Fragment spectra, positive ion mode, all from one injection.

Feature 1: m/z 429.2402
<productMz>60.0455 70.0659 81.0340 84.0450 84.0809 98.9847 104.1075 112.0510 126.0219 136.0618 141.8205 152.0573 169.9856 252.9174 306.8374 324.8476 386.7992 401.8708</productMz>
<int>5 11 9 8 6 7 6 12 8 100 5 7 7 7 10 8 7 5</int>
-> Fragments with one fitting formula: 112.0510 C4H6N3O+, 104.1075 C5H14NO+, 84.0809 C5H10N+, 84.0450 C4H6NO+, 81.0340 C5H5O+, 70.0659 C4H8N+. No confident formula. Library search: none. Observed at 34 s.

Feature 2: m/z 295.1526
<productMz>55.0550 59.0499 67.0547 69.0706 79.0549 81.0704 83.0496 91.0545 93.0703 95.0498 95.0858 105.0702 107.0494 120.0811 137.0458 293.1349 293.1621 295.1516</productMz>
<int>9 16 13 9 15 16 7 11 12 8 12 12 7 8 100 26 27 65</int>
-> Best ion formula, uncertain: C14H24NaO5+. Another ion of the same compound would help confirm this. Observed at 141 s.
Peak formulas, by exact mass: 55.0550: C4H7+; 59.0499: C3H7O+; 67.0547: C5H7+; 69.0706: C5H9+; 79.0549: C6H7+; 81.0704: C6H9+; 83.0496: C5H7O+; 91.0545: C7H7+; 93.0703: C7H9+; 95.0498: C6H7O+; 95.0858: C7H11+; 105.0702: C8H9+; 107.0494: C7H7O+; 137.0458: C4H9O5+; 295.1516: precursor

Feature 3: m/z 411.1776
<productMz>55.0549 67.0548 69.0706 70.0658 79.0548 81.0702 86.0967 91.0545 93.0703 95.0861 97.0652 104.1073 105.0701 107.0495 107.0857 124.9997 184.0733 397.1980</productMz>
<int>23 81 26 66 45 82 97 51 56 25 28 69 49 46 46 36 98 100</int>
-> Fragments with one fitting formula: 107.0857 C8H11+, 107.0495 C7H7O+, 105.0701 C8H9+, 104.1073 C5H14NO+, 97.0652 C6H9O+, 95.0861 C7H11+, 93.0703 C7H9+, 91.0545 C7H7+, 86.0967 C5H12N+, 81.0702 C6H9+, 79.0548 C6H7+, 70.0658 C4H8N+, 69.0706 C5H9+, 67.0548 C5H7+, 55.0549 C4H7+. Often a marker: 104.1073 (choline), 91.0545 (benzyl or tropylium), 70.0658 (proline immonium); isomers are possible. No confident formula. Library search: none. Observed at 149 s.

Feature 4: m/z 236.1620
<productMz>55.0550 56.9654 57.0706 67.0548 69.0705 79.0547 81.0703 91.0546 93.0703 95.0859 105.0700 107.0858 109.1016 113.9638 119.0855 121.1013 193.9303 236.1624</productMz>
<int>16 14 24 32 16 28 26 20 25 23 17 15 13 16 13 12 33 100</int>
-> Ion formula C12H23NNaO2+; adduct and structure open. Another ion of the same compound would help confirm this. Observed at 155 s.
Peak formulas, by exact mass: 55.0550: C4H7+; 57.0706: C4H9+; 67.0548: C5H7+; 69.0705: C5H9+; 79.0547: C6H7+; 81.0703: C6H9+; 91.0546: C7H7+; 93.0703: C7H9+; 95.0859: C7H11+; 105.0700: C8H9+; 107.0858: C8H11+; 109.1016: C8H13+; 119.0855: C9H11+; 121.1013: C9H13+; 236.1624: precursor

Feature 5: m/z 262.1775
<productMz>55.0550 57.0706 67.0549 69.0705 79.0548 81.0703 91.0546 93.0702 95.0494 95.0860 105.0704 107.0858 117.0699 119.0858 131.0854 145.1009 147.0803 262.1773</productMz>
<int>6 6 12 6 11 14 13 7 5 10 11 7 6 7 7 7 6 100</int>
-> Fragments with one fitting formula: 107.0858 C8H11+, 95.0860 C7H11+, 95.0494 C6H7O+, 93.0702 C7H9+, 81.0703 C6H9+, 79.0548 C6H7+, 69.0705 C5H9+, 67.0549 C5H7+, 57.0706 C4H9+, 55.0550 C4H7+. No confident formula. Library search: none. Observed at 159 s.

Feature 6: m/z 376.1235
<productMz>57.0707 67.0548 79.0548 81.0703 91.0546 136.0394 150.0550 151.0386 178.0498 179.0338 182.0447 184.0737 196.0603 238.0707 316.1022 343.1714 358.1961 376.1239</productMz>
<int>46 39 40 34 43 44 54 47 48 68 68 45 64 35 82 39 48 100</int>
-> Precursor loses C6H12O6 to 196.0603. Fragments with one fitting formula: 91.0546 C7H7+, 81.0703 C6H9+, 79.0548 C6H7+, 67.0548 C5H7+, 57.0707 C4H9+. Often a marker: 91.0546 (benzyl or tropylium); isomers are possible. No confident formula. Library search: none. Observed at 190 s.

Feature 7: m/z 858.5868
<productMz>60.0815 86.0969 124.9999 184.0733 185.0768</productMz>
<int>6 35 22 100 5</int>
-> Best ion formula, uncertain: C46H85NO11P+. Observed at 227 s.
Peak formulas, by exact mass: 60.0815: C3H10N+; 86.0969: C5H12N+; 124.9999: C2H6O4P+; 184.0733: C5H15NO4P+

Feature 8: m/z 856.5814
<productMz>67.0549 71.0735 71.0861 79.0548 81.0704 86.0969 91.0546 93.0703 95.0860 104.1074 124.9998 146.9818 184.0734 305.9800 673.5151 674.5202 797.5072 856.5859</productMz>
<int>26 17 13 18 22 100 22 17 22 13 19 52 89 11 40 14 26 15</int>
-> Likely formula C48H84NO8P ([M+Na]+, ion C48H84NNaO8P+). Observed at 268 s.
Peak formulas, by exact mass: 67.0549: C5H7+; 71.0861: C5H11+; 79.0548: C6H7+; 81.0704: C6H9+; 86.0969: C5H12N+; 91.0546: C7H7+; 93.0703: C7H9+; 95.0860: C7H11+; 104.1074: C5H14NO+; 146.9818: C2H5NaO4P+; 856.5859: precursor

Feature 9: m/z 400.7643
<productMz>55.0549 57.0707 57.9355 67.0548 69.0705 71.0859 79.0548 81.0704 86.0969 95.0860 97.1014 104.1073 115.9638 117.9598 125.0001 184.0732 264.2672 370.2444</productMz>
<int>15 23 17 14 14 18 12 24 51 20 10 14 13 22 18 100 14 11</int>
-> Fragments with one fitting formula: 104.1073 C5H14NO+, 97.1014 C7H13+, 95.0860 C7H11+, 86.0969 C5H12N+, 81.0704 C6H9+, 79.0548 C6H7+, 71.0859 C5H11+, 69.0705 C5H9+, 67.0548 C5H7+, 57.0707 C4H9+, 55.0549 C4H7+. No confident formula. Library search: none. Observed at 346 s.

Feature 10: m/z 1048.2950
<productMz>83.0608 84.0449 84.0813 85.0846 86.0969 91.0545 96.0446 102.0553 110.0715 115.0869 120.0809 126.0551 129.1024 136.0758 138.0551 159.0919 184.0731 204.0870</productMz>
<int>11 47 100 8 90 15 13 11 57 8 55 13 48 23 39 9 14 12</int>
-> Fragments with one fitting formula: 159.0919 C10H11N2+, 126.0551 C6H8NO2+, 120.0809 C8H10N+, 115.0869 C5H11N2O+, 110.0715 C5H8N3+, 102.0553 C4H8NO2+, 96.0446 C5H6NO+, 91.0545 C7H7+, 86.0969 C5H12N+, 84.0813 C5H10N+, 84.0449 C4H6NO+, 83.0608 C4H7N2+. Often a marker: 120.0809 (phenylalanine immonium), 110.0715 (histidine immonium), 84.0813 (lysine or pipecolate immonium); isomers are possible. No confident formula. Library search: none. Observed at 353 s.

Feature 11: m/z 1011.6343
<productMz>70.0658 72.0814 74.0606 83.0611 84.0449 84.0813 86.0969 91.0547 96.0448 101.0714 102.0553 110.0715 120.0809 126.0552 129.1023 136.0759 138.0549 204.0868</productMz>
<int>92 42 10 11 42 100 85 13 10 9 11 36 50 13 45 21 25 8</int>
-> Fragments with one fitting formula: 126.0552 C6H8NO2+, 120.0809 C8H10N+, 110.0715 C5H8N3+, 102.0553 C4H8NO2+, 101.0714 C4H9N2O+, 96.0448 C5H6NO+, 91.0547 C7H7+, 86.0969 C5H12N+, 84.0813 C5H10N+, 84.0449 C4H6NO+, 83.0611 C4H7N2+, 74.0606 C3H8NO+, 72.0814 C4H10N+, 70.0658 C4H8N+. Often a marker: 120.0809 (phenylalanine immonium), 110.0715 (histidine immonium), 86.0969 (leucine or isoleucine immonium); isomers are possible. No confident formula. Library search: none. Observed at 355 s.

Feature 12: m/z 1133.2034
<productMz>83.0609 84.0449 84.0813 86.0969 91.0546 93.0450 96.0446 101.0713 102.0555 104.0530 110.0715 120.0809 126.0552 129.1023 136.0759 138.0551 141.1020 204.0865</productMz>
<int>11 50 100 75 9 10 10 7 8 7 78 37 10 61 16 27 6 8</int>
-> Fragments with one fitting formula: 136.0759 C8H10NO+, 126.0552 C6H8NO2+, 120.0809 C8H10N+, 110.0715 C5H8N3+, 102.0555 C4H8NO2+, 101.0713 C4H9N2O+, 96.0446 C5H6NO+, 93.0450 C5H5N2+, 91.0546 C7H7+, 86.0969 C5H12N+, 84.0813 C5H10N+, 84.0449 C4H6NO+, 83.0609 C4H7N2+. Often a marker: 136.0759 (tyrosine immonium), 120.0809 (phenylalanine immonium), 110.0715 (histidine immonium); isomers are possible. No confident formula. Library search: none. Observed at 358 s.

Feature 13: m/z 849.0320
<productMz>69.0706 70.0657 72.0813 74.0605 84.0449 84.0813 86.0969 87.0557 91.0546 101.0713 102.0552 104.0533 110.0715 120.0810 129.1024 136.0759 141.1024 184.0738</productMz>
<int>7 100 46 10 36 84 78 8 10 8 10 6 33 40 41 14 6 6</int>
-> Fragments with one fitting formula: 141.1024 C7H13N2O+, 120.0810 C8H10N+, 110.0715 C5H8N3+, 102.0552 C4H8NO2+, 101.0713 C4H9N2O+, 91.0546 C7H7+, 87.0557 C3H7N2O+, 86.0969 C5H12N+, 84.0813 C5H10N+, 84.0449 C4H6NO+, 74.0605 C3H8NO+, 72.0813 C4H10N+, 70.0657 C4H8N+, 69.0706 C5H9+. Often a marker: 120.0810 (phenylalanine immonium), 110.0715 (histidine immonium), 84.0813 (lysine or pipecolate immonium); isomers are possible. No confident formula. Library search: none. Observed at 359 s.

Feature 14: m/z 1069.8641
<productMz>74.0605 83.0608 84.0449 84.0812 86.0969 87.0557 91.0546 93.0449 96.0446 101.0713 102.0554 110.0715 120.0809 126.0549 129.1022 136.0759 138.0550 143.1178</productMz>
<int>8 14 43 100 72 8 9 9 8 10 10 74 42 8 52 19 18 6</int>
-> Fragments with one fitting formula: 136.0759 C8H10NO+, 120.0809 C8H10N+, 110.0715 C5H8N3+, 102.0554 C4H8NO2+, 101.0713 C4H9N2O+, 96.0446 C5H6NO+, 93.0449 C5H5N2+, 91.0546 C7H7+, 87.0557 C3H7N2O+, 86.0969 C5H12N+, 84.0812 C5H10N+, 84.0449 C4H6NO+, 83.0608 C4H7N2+, 74.0605 C3H8NO+. Often a marker: 136.0759 (tyrosine immonium), 120.0809 (phenylalanine immonium), 110.0715 (histidine immonium); isomers are possible. No confident formula. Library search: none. Observed at 362 s.

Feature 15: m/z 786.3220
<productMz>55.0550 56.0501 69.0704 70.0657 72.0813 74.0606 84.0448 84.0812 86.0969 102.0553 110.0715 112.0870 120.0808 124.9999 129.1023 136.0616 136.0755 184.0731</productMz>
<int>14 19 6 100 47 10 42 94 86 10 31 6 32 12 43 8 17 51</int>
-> Fragments with one fitting formula: 120.0808 C8H10N+, 112.0870 C5H10N3+, 110.0715 C5H8N3+, 102.0553 C4H8NO2+, 86.0969 C5H12N+, 84.0812 C5H10N+, 84.0448 C4H6NO+, 74.0606 C3H8NO+, 72.0813 C4H10N+, 70.0657 C4H8N+, 69.0704 C5H9+, 56.0501 C3H6N+, 55.0550 C4H7+. Often a marker: 120.0808 (phenylalanine immonium), 110.0715 (histidine immonium), 84.0812 (lysine or pipecolate immonium); isomers are possible. No confident formula. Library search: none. Observed at 362 s.

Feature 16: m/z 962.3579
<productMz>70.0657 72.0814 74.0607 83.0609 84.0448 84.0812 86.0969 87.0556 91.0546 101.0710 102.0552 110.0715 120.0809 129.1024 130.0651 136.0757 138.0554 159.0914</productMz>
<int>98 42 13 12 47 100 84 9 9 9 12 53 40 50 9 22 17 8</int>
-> Fragments with one fitting formula: 138.0554 C7H8NO2+, 130.0651 C9H8N+, 120.0809 C8H10N+, 110.0715 C5H8N3+, 102.0552 C4H8NO2+, 101.0710 C4H9N2O+, 91.0546 C7H7+, 87.0556 C3H7N2O+, 86.0969 C5H12N+, 84.0812 C5H10N+, 84.0448 C4H6NO+, 83.0609 C4H7N2+, 74.0607 C3H8NO+, 72.0814 C4H10N+, 70.0657 C4H8N+. Often a marker: 120.0809 (phenylalanine immonium), 110.0715 (histidine immonium), 86.0969 (leucine or isoleucine immonium); isomers are possible. No confident formula. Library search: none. Observed at 366 s.

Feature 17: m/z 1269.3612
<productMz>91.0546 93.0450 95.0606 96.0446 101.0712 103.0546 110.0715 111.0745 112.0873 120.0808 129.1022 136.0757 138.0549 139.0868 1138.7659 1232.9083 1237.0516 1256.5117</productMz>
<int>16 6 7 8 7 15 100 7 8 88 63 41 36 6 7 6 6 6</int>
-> Fragments with one fitting formula: 139.0868 C7H11N2O+, 120.0808 C8H10N+, 112.0873 C5H10N3+, 110.0715 C5H8N3+, 103.0546 C8H7+, 101.0712 C4H9N2O+, 96.0446 C5H6NO+, 95.0606 C5H7N2+, 93.0450 C5H5N2+, 91.0546 C7H7+. Often a marker: 120.0808 (phenylalanine immonium), 110.0715 (histidine immonium), 91.0546 (benzyl or tropylium); isomers are possible. No confident formula. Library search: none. Observed at 366 s.

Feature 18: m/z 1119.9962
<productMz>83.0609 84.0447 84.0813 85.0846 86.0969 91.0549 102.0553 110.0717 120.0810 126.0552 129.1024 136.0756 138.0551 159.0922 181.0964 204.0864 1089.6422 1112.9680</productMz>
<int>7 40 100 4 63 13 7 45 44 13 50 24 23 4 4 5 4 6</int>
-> Fragments with one fitting formula: 129.1024 C6H13N2O+, 126.0552 C6H8NO2+, 120.0810 C8H10N+, 110.0717 C5H8N3+, 102.0553 C4H8NO2+, 91.0549 C7H7+, 86.0969 C5H12N+, 84.0813 C5H10N+, 84.0447 C4H6NO+, 83.0609 C4H7N2+. Often a marker: 120.0810 (phenylalanine immonium), 110.0717 (histidine immonium), 86.0969 (leucine or isoleucine immonium); isomers are possible. No confident formula. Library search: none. Observed at 369 s.

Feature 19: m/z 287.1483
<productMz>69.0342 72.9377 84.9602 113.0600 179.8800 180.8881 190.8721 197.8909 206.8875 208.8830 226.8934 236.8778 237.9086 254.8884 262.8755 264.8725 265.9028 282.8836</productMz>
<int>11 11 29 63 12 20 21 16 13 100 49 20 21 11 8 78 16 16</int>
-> Likely formula C14H22O6 ([M+H]+, ion C14H23O6+). Some main peaks are unassigned, so the spectrum may be mixed. Observed at 373 s.

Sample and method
Species: Mus musculus
Instrument: Q Exactive
Extract: methanol-water (1:1)
Latitude and longitude as deposited: 35.19 N, 97.44 W
Method: C8 column, positive mode, Q Exactive
Material: heart slices
Title: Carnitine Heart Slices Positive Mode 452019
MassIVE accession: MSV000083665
